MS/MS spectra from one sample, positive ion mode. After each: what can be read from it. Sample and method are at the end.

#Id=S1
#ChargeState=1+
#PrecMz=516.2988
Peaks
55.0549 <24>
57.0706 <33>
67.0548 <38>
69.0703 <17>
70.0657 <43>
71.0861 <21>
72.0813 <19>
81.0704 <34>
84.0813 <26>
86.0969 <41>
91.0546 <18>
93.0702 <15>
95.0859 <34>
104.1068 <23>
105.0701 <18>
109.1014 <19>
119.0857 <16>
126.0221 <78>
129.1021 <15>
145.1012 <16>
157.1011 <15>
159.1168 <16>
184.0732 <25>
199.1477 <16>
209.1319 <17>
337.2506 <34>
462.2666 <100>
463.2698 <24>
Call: [M+H]+ of C26H45NO7S; a weak lead is taurohyocholic acid, CC(CCC(=O)NCCS(=O)(=O)O)C1CCC2C3C(O)C(O)C4CC(O)CCC4(C)C3CCC12C or something close to it. Class: Steroids and steroid derivatives. It comes off at 346 s.
Ranked candidates for C26H45NO7S [M+H]+: CC(CCC(=O)NCCS(=O)(=O)O)C1CCC2C3(O)CCC4CC(O)CCC4(C)C3CC(O)C12C: 0.08 | taurohyocholic acid, CC(CCC(=O)NCCS(=O)(=O)O)C1CCC2C3C(O)C(O)C4CC(O)CCC4(C)C3CCC12C: 0.03 | not listed: 0.89
Peaks: 462.2666 = C26H40NO4S+ (loss of 3 H2O) | 209.1319 = C16H17+ | 199.1477 = C15H19+ | 184.0732 = C9H12O4+• | 159.1168 = C12H15+ | 157.1011 = C12H13+ | 145.1012 = C11H13+ | 126.0221 = C2H8NO3S+ | 119.0857 = C9H11+ | 109.1014 = C8H13+ | 105.0701 = C8H9+ | 104.1068 = C5H14NO+ | 95.0859 = C7H11+ | 93.0702 = C7H9+ | 91.0546 = C7H7+ | 86.0969 = C5H12N+ | 84.0813 = C5H10N+ | 81.0704 = C6H9+ | 72.0813 = C4H10N+ | 71.0861 = C5H11+ | 70.0657 = C4H8N+ | 69.0703 = C5H9+ | 67.0548 = C5H7+ | 57.0706 = C4H9+ | 55.0549 = C4H7+

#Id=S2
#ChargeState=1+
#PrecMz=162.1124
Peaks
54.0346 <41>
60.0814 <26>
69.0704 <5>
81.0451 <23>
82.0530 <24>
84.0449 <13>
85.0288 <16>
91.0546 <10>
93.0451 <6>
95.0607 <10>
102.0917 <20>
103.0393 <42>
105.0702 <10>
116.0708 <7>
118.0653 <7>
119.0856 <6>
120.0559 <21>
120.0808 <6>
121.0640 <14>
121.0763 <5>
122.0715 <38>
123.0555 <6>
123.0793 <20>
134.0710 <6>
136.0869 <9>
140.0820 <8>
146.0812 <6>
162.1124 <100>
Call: Tentative composition C7H16NO3+. It comes off at 335 s.

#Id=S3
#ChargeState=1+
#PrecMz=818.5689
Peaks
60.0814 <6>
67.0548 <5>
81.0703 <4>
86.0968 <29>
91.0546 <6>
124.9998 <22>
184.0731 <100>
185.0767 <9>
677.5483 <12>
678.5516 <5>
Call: Tentative composition C45H82NNaO8P+. Another ion of the same compound would help confirm this. It comes off at 247 s.
Peaks: 677.5483 = C43H74NaO4+ | 91.0546 = C7H7+ | 86.0968 = C5H12N+ | 81.0703 = C6H9+ | 67.0548 = C5H7+ | 60.0814 = C3H10N+

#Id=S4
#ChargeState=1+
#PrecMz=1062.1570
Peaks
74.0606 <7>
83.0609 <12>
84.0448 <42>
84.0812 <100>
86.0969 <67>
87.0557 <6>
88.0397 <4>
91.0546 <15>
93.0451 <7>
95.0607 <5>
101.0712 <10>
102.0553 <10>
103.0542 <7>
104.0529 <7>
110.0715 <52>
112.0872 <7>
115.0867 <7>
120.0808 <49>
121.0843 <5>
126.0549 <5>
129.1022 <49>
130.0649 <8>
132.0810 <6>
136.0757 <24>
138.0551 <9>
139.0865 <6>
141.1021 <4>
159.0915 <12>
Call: Low-mass fragments fit 159.0915 C10H11N2+, 138.0551 C7H8NO2+, 132.0810 C9H10N+, 130.0649 C9H8N+, 120.0808 C8H10N+, 115.0867 C5H11N2O+, 112.0872 C5H10N3+, 110.0715 C5H8N3+, 103.0542 C8H7+, 102.0553 C4H8NO2+, 101.0712 C4H9N2O+, 93.0451 C5H5N2+, 91.0546 C7H7+, 87.0557 C3H7N2O+, 86.0969 C5H12N+, 84.0812 C5H10N+, 84.0448 C4H6NO+, 83.0609 C4H7N2+, 74.0606 C3H8NO+. Often a marker: 120.0808 (phenylalanine immonium), 110.0715 (histidine immonium), 84.0812 (lysine or pipecolate immonium); isomers are possible. Formula: undetermined. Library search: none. It comes off at 354 s.

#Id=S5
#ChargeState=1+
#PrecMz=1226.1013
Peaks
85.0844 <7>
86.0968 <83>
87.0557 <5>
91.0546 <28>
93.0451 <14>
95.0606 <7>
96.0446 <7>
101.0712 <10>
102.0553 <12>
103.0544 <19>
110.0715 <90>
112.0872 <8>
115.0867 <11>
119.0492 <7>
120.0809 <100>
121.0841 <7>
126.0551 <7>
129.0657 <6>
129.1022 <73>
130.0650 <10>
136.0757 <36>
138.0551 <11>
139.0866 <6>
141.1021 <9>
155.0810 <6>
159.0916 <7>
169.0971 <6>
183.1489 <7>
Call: Low-mass fragments fit 159.0916 C10H11N2+, 130.0650 C9H8N+, 129.0657 C5H9N2O2+, 126.0551 C6H8NO2+, 120.0809 C8H10N+, 115.0867 C5H11N2O+, 112.0872 C5H10N3+, 110.0715 C5H8N3+, 103.0544 C8H7+, 102.0553 C4H8NO2+, 101.0712 C4H9N2O+, 96.0446 C5H6NO+, 95.0606 C5H7N2+, 93.0451 C5H5N2+, 91.0546 C7H7+, 87.0557 C3H7N2O+, 86.0968 C5H12N+. Often a marker: 120.0809 (phenylalanine immonium), 110.0715 (histidine immonium), 91.0546 (benzyl or tropylium); isomers are possible. Formula: undetermined. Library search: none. It comes off at 355 s.

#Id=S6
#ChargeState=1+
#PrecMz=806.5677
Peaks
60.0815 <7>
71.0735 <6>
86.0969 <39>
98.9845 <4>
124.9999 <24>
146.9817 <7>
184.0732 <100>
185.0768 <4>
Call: Probably PC 38:6, C46H80NO8P, as [M+H]+. It comes off at 336 s.
Peaks: 184.0732 = C5H15NO4P+ | 124.9999 = C2H6O4P+ | 98.9845 = H4O4P+ | 86.0969 = C5H12N+ | 60.0815 = C3H10N+

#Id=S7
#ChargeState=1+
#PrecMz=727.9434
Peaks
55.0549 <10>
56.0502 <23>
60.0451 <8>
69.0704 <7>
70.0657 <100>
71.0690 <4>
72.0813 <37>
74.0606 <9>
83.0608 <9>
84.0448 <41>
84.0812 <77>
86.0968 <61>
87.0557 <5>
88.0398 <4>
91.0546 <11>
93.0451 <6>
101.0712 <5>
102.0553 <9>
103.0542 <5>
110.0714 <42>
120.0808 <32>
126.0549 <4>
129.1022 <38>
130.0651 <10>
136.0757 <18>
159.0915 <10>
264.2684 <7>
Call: Low-mass fragments fit 159.0915 C10H11N2+, 130.0651 C9H8N+, 120.0808 C8H10N+, 110.0714 C5H8N3+, 103.0542 C8H7+, 102.0553 C4H8NO2+, 93.0451 C5H5N2+, 91.0546 C7H7+, 87.0557 C3H7N2O+, 86.0968 C5H12N+, 84.0812 C5H10N+, 84.0448 C4H6NO+, 83.0608 C4H7N2+, 74.0606 C3H8NO+, 72.0813 C4H10N+, 70.0657 C4H8N+, 69.0704 C5H9+, 60.0451 C2H6NO+, 56.0502 C3H6N+, 55.0549 C4H7+. Often a marker: 120.0808 (phenylalanine immonium), 110.0714 (histidine immonium), 86.0968 (leucine or isoleucine immonium); isomers are possible. Formula: undetermined. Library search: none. It comes off at 354 s.

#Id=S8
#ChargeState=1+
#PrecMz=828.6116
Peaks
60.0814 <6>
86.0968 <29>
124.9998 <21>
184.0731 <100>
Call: Low-mass fragments fit 86.0968 C5H12N+, 60.0814 C3H10N+. Formula: undetermined. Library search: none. It comes off at 249 s.

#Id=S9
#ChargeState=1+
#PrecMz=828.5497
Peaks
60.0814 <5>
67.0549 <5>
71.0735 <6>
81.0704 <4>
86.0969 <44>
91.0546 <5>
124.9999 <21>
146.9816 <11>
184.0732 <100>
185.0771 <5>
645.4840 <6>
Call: Tentative composition C46H80NNaO8P+. It comes off at 334 s.
Peaks: 146.9816 = C2H5NaO4P+ | 91.0546 = C7H7+ | 86.0969 = C5H12N+ | 81.0704 = C6H9+ | 67.0549 = C5H7+ | 60.0814 = C3H10N+

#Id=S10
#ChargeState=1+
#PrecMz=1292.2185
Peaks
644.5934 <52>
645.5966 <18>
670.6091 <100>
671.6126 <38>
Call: The ion is C84H159N2O6+. Another ion of the same compound would help confirm this. Much of the strong signal is not assigned to this ion. It comes off at 312 s.

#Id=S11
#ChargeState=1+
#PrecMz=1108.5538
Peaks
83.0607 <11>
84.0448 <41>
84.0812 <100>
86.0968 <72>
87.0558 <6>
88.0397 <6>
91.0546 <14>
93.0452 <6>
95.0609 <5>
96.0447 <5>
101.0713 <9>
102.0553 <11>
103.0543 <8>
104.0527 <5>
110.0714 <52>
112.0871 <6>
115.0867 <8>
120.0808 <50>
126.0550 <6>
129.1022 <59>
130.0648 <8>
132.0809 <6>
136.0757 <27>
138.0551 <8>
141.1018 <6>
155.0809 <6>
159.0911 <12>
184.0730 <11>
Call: Low-mass fragments fit 132.0809 C9H10N+, 130.0648 C9H8N+, 120.0808 C8H10N+, 115.0867 C5H11N2O+, 112.0871 C5H10N3+, 110.0714 C5H8N3+, 103.0543 C8H7+, 102.0553 C4H8NO2+, 101.0713 C4H9N2O+, 96.0447 C5H6NO+, 95.0609 C5H7N2+, 93.0452 C5H5N2+, 91.0546 C7H7+, 88.0397 C3H6NO2+, 87.0558 C3H7N2O+, 86.0968 C5H12N+, 84.0812 C5H10N+, 84.0448 C4H6NO+, 83.0607 C4H7N2+. Often a marker: 120.0808 (phenylalanine immonium), 110.0714 (histidine immonium), 84.0812 (lysine or pipecolate immonium); isomers are possible. Formula: undetermined. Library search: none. It comes off at 347 s.

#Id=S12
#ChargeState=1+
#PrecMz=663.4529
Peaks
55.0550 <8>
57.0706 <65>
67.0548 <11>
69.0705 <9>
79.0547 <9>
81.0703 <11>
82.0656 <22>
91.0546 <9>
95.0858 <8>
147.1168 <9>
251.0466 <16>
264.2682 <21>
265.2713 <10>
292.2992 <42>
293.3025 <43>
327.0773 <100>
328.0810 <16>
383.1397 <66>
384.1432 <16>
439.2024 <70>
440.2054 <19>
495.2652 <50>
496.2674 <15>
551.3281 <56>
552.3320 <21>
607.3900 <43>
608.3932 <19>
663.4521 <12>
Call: Likely Tris(2,4-di-tert-butylphenyl)phosphate, CC(C)(C)c1ccc(OP(=O)(Oc2ccc(C(C)(C)C)cc2C(C)(C)C)Oc2ccc(C(C)(C)C)cc2C(C)(C)C)c(C(C)(C)C)c1 or a close isomer (C42H63O4P, [M+H]+). It comes off at 318 s.
Ranked candidates for C42H63O4P [M+H]+: Tris(2,4-di-tert-butylphenyl)phosphate, CC(C)(C)c1ccc(OP(=O)(Oc2ccc(C(C)(C)C)cc2C(C)(C)C)Oc2ccc(C(C)(C)C)cc2C(C)(C)C)c(C(C)(C)C)c1: 0.47 | tris(3,5-ditert-butylphenyl) phosphate, CC(C)(C)c1cc(OP(=O)(Oc2cc(C(C)(C)C)cc(C(C)(C)C)c2)Oc2cc(C(C)(C)C)cc(C(C)(C)C)c2)cc(C(C)(C)C)c1: 0.05 | tris[2-(2,4,4-trimethylpentan-2-yl)phenyl] phosphate, CC(C)(C)CC(C)(C)c1ccccc1OP(=O)(Oc1ccccc1C(C)(C)CC(C)(C)C)Oc1ccccc1C(C)(C)CC(C)(C)C: 0.05 | not listed: 0.43
Peaks: 663.4521 = C42H64O4P+ precursor | 607.3900 = C38H56O4P+ (loss of C4H8) | 551.3281 = C34H48O4P+ | 495.2652 = C30H40O4P+ | 439.2024 = C26H32O4P+ | 383.1397 = C22H24O4P+ | 327.0773 = C18H16O4P+ | 251.0466 = C12H12O4P+ | 147.1168 = C11H15+ | 95.0858 = C7H11+ | 91.0546 = C7H7+ | 81.0703 = C6H9+ | 79.0547 = C6H7+ | 69.0705 = C5H9+ | 67.0548 = C5H7+ | 57.0706 = C4H9+ | 55.0550 = C4H7+

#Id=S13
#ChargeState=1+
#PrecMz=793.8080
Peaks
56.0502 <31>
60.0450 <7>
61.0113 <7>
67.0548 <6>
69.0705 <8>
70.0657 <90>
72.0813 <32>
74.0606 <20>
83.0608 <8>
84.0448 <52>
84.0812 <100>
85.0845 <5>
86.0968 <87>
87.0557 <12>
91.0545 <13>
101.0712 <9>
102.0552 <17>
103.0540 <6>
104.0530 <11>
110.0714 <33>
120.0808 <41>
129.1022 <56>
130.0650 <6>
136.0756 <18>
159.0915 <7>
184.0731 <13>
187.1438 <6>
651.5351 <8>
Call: Low-mass fragments fit 159.0915 C10H11N2+, 130.0650 C9H8N+, 120.0808 C8H10N+, 110.0714 C5H8N3+, 103.0540 C8H7+, 102.0552 C4H8NO2+, 101.0712 C4H9N2O+, 91.0545 C7H7+, 87.0557 C3H7N2O+, 86.0968 C5H12N+, 84.0812 C5H10N+, 84.0448 C4H6NO+, 83.0608 C4H7N2+, 74.0606 C3H8NO+, 72.0813 C4H10N+, 70.0657 C4H8N+, 69.0705 C5H9+, 67.0548 C5H7+, 60.0450 C2H6NO+, 56.0502 C3H6N+. Often a marker: 120.0808 (phenylalanine immonium), 110.0714 (histidine immonium), 84.0812 (lysine or pipecolate immonium); isomers are possible. Formula: undetermined. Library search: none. It comes off at 351 s.

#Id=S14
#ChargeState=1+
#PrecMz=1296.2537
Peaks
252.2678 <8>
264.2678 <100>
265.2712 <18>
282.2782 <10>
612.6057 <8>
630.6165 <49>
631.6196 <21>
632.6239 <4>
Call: The ion is C84H163N2O6+. It comes off at 312 s.

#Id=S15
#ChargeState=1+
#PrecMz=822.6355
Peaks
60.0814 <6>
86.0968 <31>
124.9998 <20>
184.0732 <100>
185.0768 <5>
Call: Probably PC O-40:5, C48H88NO7P, as [M+H]+. It comes off at 271 s.
Peaks: 184.0732 = C5H15NO4P+ | 124.9998 = C2H6O4P+ | 86.0968 = C5H12N+ | 60.0814 = C3H10N+

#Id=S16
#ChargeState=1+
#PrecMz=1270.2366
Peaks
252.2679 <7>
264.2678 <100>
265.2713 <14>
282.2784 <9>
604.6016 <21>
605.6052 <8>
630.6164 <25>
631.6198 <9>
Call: Probably Cer 40:0;O2, C40H81NO3, as [2M+Na]+. Another ion of the same compound would help confirm this. It comes off at 312 s.
Peaks: 282.2784 = C18H36NO+ | 252.2679 = C17H34N+

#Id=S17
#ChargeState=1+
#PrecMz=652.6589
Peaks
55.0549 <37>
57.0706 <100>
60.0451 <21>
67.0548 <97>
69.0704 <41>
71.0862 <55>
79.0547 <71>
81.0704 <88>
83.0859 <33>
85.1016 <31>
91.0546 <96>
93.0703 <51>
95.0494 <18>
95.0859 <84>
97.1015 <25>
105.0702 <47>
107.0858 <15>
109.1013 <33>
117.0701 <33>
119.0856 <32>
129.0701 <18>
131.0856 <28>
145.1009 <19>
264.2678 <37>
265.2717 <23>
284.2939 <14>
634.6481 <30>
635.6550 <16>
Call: A weak lead: Cer 42:0;O2, C42H85NO3, [M+H]+. It comes off at 259 s.
Peaks: 634.6481 = C42H84NO2+ (loss of H2O) | 145.1009 = C11H13+ | 131.0856 = C10H11+ | 119.0856 = C9H11+ | 117.0701 = C9H9+ | 109.1013 = C8H13+ | 107.0858 = C8H11+ | 105.0702 = C8H9+ | 97.1015 = C7H13+ | 95.0859 = C7H11+ | 95.0494 = C6H7O+ | 93.0703 = C7H9+ | 91.0546 = C7H7+ | 85.1016 = C6H13+ | 83.0859 = C6H11+ | 81.0704 = C6H9+ | 79.0547 = C6H7+ | 71.0862 = C5H11+ | 69.0704 = C5H9+ | 67.0548 = C5H7+ | 60.0451 = C2H6NO+ | 57.0706 = C4H9+ | 55.0549 = C4H7+

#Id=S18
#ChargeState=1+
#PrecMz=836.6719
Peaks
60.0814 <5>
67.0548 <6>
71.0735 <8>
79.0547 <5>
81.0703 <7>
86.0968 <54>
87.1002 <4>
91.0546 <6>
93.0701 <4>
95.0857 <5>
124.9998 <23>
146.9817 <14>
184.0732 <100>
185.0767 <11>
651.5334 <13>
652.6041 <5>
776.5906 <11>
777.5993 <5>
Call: Low-mass fragments fit 95.0857 C7H11+, 91.0546 C7H7+, 86.0968 C5H12N+, 81.0703 C6H9+, 67.0548 C5H7+, 60.0814 C3H10N+. Formula: undetermined. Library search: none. It comes off at 336 s.

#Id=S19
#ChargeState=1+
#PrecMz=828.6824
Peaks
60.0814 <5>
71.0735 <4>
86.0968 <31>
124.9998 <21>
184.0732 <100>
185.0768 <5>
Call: Likely formula C48H94NO7P ([M+H]+, ion C48H95NO7P+). It comes off at 264 s.
Peaks: 184.0732 = C5H15NO4P+ | 124.9998 = C2H6O4P+ | 86.0968 = C5H12N+ | 60.0814 = C3H10N+

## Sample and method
Source: Mus musculus
Acquired on: Q Exactive Plus
Study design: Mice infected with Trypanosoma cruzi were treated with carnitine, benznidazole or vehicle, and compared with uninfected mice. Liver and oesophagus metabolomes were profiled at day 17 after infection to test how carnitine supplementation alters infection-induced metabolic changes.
This injection: health: acute Chagas disease; treatment: infected, benznidazole; method: C8 column, positive mode, Q Exactive Plus; time: 17 days after infection; material: liver; strain: C3H/HeJ
Project: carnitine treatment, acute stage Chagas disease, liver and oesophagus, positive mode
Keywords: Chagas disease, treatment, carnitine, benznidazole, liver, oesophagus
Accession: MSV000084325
